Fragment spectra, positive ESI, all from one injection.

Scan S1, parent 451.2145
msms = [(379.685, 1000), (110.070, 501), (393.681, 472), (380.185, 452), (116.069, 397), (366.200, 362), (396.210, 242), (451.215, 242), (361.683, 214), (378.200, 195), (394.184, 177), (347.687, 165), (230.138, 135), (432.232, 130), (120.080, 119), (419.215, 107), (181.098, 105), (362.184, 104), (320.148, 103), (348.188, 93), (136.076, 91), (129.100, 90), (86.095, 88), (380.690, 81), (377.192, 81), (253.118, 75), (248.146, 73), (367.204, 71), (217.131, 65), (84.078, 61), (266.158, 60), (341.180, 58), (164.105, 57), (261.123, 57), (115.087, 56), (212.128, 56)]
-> Best ion formula, uncertain: C21H31N4O7+. The call may need more than this one scan. RT = 126 s.
Candidates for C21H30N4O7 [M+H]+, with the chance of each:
CC(C)CC(NC(=O)CNC(=O)C(CC(=O)O)NC(=O)C(N)Cc1ccccc1)C(=O)O (in silico) 8%
CCC(C)C(NC(=O)CNC(=O)C(CC(=O)O)NC(=O)C(N)Cc1ccccc1)C(=O)O (in silico) 3%
other 89%
Fragment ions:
451.215 C21H31N4O7+ (precursor)
396.210 C19H30N3O6+ loss of C2HNO
394.184 C20H28NO7+ loss of CH3N3
378.200 C19H28N3O5+ loss of C2H3NO2
366.200 C18H28N3O5+ loss of C3H3NO2
341.180 C15H25N4O5+
266.158 C11H24NO6+
261.123 C14H17N2O3+
253.118 C12H17N2O4+
230.138 C11H20NO4+
212.128 C11H18NO3+
181.098 C9H13N2O2+
136.076 C8H10NO+
120.080 C8H10N+
115.087 C5H11N2O+
110.070 C5H8N3+
86.095 C5H12N+

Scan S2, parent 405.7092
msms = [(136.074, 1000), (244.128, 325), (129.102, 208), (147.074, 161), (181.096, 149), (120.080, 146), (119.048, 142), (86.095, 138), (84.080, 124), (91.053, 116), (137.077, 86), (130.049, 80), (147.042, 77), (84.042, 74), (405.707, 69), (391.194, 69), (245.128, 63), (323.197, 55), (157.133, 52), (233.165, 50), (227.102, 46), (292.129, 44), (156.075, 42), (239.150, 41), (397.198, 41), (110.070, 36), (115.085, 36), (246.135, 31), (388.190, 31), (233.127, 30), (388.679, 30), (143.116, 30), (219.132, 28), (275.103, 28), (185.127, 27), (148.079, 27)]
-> Fragments with one fitting formula: 86.095 C5H12N+, 84.080 C5H10N+. RT = 126 s

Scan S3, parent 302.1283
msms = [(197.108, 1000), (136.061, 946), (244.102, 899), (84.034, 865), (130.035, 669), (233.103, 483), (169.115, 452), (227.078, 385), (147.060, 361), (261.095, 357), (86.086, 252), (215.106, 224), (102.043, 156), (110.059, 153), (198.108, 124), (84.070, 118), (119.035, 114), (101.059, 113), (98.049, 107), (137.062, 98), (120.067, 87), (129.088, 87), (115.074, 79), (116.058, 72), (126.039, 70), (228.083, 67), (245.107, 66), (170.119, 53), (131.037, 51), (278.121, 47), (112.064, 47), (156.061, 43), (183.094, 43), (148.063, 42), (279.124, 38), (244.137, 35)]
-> Unknown. RT = 131 s

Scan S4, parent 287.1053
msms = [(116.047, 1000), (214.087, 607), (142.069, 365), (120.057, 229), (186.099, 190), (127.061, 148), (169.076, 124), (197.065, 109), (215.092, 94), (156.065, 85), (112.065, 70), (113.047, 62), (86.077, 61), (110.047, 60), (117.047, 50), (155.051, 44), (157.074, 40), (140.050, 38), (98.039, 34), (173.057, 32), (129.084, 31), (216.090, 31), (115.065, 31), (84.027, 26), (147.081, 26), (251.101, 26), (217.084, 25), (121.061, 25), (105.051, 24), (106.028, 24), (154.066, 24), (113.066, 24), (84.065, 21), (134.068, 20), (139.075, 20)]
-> Tentative formulas, best first: C12H19N2O4S+, score 0.11. RT = 137 s

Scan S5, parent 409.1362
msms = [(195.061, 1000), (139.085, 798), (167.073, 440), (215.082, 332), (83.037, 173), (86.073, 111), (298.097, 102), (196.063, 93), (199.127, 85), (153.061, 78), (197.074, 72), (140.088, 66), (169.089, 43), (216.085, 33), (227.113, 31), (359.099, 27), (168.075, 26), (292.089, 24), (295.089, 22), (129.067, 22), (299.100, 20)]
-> Tentative formulas, best first: C20H20F3N2O4+, score 0.45. RT = 142 s

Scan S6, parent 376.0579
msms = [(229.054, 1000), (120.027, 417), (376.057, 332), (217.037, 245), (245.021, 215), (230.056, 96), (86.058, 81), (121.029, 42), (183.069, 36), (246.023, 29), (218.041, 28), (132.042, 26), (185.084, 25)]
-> Unassigned. RT = 152 s

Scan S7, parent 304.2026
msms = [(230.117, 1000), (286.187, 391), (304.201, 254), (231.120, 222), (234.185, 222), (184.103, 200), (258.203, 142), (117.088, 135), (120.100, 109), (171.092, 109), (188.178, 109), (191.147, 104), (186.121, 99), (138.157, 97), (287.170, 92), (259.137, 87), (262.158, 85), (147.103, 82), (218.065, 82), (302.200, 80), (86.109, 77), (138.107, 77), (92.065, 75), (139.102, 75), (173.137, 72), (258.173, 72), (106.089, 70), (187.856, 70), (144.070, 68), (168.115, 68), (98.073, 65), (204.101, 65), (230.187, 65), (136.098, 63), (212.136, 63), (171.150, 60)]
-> Best ion formula, uncertain: C17H26N3O2+. A better scan would help confirm this. RT = 199 s.
Fragment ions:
304.201 C17H26N3O2+ (precursor)
234.185 C15H24NO+ loss of C2H2N2O
230.117 C14H16NO2+ loss of C3H10N2
204.101 C12H14NO2+
171.150 C9H19N2O+
171.092 C11H11N2+

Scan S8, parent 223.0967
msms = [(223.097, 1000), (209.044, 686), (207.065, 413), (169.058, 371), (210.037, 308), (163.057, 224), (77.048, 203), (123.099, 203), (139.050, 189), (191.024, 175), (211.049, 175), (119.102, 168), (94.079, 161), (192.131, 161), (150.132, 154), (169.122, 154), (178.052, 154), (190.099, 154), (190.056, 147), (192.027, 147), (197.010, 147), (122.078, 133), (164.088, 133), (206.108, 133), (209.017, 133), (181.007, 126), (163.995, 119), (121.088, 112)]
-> Composition C12H15O4+; not identified further. A better scan would help confirm this. Much of the strong signal is not assigned to this ion. RT = 199 s

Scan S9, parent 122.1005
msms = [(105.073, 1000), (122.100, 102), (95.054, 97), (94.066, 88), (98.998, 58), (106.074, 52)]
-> Mass differences fit NH3 to 105.073. RT = 213 s

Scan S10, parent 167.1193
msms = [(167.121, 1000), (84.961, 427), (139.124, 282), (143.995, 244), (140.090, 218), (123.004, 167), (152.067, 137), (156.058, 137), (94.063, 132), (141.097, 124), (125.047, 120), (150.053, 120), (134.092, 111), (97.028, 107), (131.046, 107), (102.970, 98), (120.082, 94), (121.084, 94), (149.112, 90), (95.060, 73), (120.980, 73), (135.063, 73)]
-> Mass differences fit CO to 139.124. Fragments with one fitting formula: 139.124 C8H15N2+. RT = 216 s

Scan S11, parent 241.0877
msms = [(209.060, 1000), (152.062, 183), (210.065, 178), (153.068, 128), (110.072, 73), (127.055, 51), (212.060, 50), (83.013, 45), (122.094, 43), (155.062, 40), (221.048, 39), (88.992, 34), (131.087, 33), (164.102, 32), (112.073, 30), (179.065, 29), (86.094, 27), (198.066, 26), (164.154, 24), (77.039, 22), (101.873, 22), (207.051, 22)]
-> [M+H]+ of C15H12O3, probably Methyl 2-benzoylbenzoate, COC(=O)c1ccccc1C(=O)c1ccccc1. Likely class: Benzene and substituted derivatives. RT = 216 s.
Candidates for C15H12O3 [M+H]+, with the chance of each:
Methyl 2-benzoylbenzoate, COC(=O)c1ccccc1C(=O)c1ccccc1 75%
other 25%
Fragment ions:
209.060 C14H9O2+ loss of CH4O
153.068 C12H9+ loss of C3H4O3
127.055 C10H7+
83.013 C4H3O2+

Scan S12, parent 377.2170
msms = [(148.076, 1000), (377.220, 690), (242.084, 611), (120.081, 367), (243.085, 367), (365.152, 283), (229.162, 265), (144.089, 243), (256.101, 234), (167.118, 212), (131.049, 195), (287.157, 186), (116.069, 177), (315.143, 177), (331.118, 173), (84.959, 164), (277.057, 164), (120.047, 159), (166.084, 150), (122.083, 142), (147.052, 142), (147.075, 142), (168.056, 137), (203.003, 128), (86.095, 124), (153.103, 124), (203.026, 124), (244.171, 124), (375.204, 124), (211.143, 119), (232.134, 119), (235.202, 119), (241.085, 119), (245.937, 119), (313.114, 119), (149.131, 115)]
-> Fragments with one fitting formula: 153.103 C8H13N2O+, 147.075 C5H11N2O3+, 120.081 C8H10N+, 116.069 C5H10NO2+, 86.095 C5H12N+. Possible markers: 120.081 (phenylalanine immonium). RT = 216 s

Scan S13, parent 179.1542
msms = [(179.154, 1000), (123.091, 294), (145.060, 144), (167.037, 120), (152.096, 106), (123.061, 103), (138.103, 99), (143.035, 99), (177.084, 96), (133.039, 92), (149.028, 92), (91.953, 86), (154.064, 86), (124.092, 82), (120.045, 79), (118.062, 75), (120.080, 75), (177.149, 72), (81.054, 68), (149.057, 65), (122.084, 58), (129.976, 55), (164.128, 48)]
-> Composition C11H19N2+; not identified further. A better scan would help confirm this. RT = 217 s

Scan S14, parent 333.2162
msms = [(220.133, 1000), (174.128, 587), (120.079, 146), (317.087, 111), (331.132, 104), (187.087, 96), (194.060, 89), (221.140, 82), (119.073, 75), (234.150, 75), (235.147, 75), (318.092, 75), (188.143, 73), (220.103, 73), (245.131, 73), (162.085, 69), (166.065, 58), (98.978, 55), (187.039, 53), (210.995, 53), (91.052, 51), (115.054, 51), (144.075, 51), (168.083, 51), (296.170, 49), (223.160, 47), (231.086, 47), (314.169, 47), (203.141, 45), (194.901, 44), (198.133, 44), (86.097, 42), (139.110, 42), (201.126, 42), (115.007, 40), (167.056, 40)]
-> C19H29N2O3+; most likely C19H28N2O3 as [M+H]+. No structure assigned. A better scan would help confirm this. RT = 220 s.
Fragment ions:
235.147 C18H19+ loss of CH10N2O3
234.150 C14H20NO2+ loss of C5H9NO
220.133 C13H18NO2+
203.141 C14H19O+
201.126 C14H17O+
188.143 C13H18N+
187.087 C11H11N2O+
174.128 C12H16N+
166.065 C12H8N+
139.110 C9H15O+
115.054 C9H7+
91.052 C2H7N2O2+
86.097 C5H12N+

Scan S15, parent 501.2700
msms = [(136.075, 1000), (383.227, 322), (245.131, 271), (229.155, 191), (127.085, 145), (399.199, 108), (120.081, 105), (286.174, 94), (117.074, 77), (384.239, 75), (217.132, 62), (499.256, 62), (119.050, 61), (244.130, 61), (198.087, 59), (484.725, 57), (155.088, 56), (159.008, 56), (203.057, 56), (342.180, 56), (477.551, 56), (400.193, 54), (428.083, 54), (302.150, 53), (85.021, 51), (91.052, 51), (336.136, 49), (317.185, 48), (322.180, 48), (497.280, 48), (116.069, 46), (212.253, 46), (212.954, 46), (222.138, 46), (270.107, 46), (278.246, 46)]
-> Best ion formula, uncertain: C21H37N6O8+. The call may need more than this one scan. RT = 220 s.
Fragment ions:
244.130 C10H18N3O4+
229.155 C11H21N2O3+
217.132 C13H17N2O+
198.087 C8H12N3O3+
136.075 C8H10NO+
120.081 C8H10N+
119.050 C8H7O+
116.069 C5H10NO2+
91.052 C2H7N2O2+

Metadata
Species: Escherichia coli
MS platform: maXis 4G
Medium: tryptic soy broth
Material: culture supernatant
Extract: solid-phase extraction, methanol eluate
Dataset: AMG Bloom Attack
